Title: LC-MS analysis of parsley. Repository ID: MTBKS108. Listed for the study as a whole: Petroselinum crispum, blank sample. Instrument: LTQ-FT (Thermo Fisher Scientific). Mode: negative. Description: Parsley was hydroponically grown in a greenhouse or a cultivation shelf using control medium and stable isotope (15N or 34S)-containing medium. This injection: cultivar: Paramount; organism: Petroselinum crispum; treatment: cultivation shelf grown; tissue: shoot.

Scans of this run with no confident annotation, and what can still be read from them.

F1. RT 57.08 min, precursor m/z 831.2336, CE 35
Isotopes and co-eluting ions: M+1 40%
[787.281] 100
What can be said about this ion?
Ion formula probably C39H43O20-. This scan alone may not settle the call. Some main peaks are unassigned, so the spectrum may be mixed.

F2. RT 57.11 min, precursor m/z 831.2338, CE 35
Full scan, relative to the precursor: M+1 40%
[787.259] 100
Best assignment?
Ion formula probably C39H43O20-. This scan alone may not settle the call. Some main peaks are unassigned, so the spectrum may be mixed.

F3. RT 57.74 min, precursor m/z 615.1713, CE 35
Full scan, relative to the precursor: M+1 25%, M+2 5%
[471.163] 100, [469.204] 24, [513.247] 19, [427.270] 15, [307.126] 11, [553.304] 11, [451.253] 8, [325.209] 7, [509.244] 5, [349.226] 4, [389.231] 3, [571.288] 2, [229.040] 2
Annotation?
The ion is C30H31O14-. This scan alone may not settle the call.

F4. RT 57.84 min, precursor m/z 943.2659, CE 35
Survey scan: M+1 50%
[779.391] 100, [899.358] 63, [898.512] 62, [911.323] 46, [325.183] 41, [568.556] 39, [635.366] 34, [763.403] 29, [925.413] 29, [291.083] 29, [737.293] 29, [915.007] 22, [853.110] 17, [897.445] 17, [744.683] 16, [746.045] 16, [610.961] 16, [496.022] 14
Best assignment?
Ion formula probably C48H47O20-. Some main peaks are unassigned, so the spectrum may be mixed.

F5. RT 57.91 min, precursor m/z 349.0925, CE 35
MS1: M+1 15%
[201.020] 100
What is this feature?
C17H17O8-; most likely C16H16O6 as [M+HCOO]-. No structure assigned. Class: Coumarins and derivatives.
Candidates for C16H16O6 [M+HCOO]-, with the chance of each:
Oxypeucedanin, CC(C)(O)C(O)COc1c2ccoc2cc2oc(=O)ccc12 30%
Heraclenol, CC(C)(O)C(O)COc1c2occc2cc2ccc(=O)oc12 25%
something else 45%

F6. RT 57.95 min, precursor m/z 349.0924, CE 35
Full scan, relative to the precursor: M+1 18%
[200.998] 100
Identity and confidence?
Ion formula probably C17H17O8-. This scan alone may not settle the call.

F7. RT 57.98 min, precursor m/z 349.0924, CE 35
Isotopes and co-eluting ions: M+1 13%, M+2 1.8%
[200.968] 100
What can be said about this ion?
C17H17O8-; most likely C16H16O6 as [M+HCOO]-. No structure assigned. This scan alone may not settle the call.
Candidates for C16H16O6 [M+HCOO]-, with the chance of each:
Oxypeucedanin, CC(C)(O)C(O)COc1c2ccoc2cc2oc(=O)ccc12 26%
Heraclenol, CC(C)(O)C(O)COc1c2occc2cc2ccc(=O)oc12 20%
something else 54%

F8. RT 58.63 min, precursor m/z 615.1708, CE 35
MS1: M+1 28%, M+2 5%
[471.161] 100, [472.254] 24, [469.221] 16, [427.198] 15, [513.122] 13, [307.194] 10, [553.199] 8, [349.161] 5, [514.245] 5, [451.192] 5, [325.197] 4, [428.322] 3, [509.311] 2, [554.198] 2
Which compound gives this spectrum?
The ion is C30H31O14-. This scan alone may not settle the call.

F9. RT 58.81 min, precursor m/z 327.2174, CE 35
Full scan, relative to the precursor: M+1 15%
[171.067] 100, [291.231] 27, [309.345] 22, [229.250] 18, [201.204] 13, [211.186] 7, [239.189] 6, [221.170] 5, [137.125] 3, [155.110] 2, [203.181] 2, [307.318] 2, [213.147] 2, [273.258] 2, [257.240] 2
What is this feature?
Ion formula probably C18H31O5-.
Peak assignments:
171.067 C8H11O4- (C10H20O lost)

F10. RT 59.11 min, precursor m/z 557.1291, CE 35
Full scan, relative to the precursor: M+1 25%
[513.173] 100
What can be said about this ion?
Ion formula probably C27H25O13-. This scan alone may not settle the call. Some main peaks are unassigned, so the spectrum may be mixed.

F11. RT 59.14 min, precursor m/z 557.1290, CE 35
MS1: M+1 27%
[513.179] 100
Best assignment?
Ion formula probably C27H25O13-. This scan alone may not settle the call. Some main peaks are unassigned, so the spectrum may be mixed.

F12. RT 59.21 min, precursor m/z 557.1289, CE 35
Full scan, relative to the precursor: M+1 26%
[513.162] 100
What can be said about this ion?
Ion formula probably C27H25O13-. This scan alone may not settle the call. Some main peaks are unassigned, so the spectrum may be mixed.

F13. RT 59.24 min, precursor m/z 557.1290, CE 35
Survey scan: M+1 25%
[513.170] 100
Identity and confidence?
Ion formula probably C27H25O13-. This scan alone may not settle the call. Some main peaks are unassigned, so the spectrum may be mixed.

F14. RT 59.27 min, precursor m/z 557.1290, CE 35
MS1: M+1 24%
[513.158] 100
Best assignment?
Ion formula probably C27H25O13-. This scan alone may not settle the call. Some main peaks are unassigned, so the spectrum may be mixed.

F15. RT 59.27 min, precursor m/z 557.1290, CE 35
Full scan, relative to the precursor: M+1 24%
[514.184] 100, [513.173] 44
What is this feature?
Ion formula probably C27H25O13-. This scan alone may not settle the call. Some main peaks are unassigned, so the spectrum may be mixed.

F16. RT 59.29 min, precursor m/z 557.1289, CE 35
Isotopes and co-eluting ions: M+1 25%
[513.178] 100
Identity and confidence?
Ion formula probably C27H25O13-. This scan alone may not settle the call. Some main peaks are unassigned, so the spectrum may be mixed.

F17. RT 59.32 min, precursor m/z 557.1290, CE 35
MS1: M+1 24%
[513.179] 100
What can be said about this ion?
Ion formula probably C27H25O13-. This scan alone may not settle the call. Some main peaks are unassigned, so the spectrum may be mixed.

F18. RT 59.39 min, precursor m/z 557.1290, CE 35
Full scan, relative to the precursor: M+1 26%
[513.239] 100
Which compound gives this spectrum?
Ion formula probably C27H25O13-. This scan alone may not settle the call. Some main peaks are unassigned, so the spectrum may be mixed.

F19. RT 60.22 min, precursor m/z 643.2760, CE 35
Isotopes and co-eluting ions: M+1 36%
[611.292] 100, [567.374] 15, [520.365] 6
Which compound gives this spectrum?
Ion formula probably C35H39N4O8-. This scan alone may not settle the call.

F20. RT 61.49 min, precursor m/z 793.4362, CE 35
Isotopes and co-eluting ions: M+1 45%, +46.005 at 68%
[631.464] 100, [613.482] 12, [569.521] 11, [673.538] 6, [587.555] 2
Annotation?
Ion formula probably C42H65O14-. This ion alone may not settle the call.

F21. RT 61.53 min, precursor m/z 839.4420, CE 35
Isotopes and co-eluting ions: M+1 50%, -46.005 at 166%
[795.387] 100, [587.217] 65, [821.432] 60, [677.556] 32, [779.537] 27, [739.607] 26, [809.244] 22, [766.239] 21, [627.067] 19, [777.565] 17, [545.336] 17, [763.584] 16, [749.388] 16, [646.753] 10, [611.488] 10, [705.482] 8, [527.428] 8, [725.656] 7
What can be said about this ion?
Ion formula probably C43H67O16-. Some main peaks are unassigned, so the spectrum may be mixed.

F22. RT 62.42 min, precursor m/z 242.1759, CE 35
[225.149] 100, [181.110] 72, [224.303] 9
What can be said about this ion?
Ion formula probably C13H24NO3-. The spectrum may be mixed.
Peak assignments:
225.149 C13H21O3- (NH3 lost)

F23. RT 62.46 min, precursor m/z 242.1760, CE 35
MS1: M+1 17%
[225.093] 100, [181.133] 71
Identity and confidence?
Ion formula probably C13H24NO3-. This scan alone may not settle the call. Some main peaks are unassigned, so the spectrum may be mixed.

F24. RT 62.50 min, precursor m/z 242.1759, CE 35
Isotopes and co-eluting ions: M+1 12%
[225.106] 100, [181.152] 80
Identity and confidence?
Ion formula probably C13H24NO3-. Some main peaks are unassigned, so the spectrum may be mixed.

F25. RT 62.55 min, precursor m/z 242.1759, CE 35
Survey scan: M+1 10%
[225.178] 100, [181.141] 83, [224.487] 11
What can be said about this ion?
Ion formula probably C13H24NO3-. This scan alone may not settle the call. Some main peaks are unassigned, so the spectrum may be mixed.
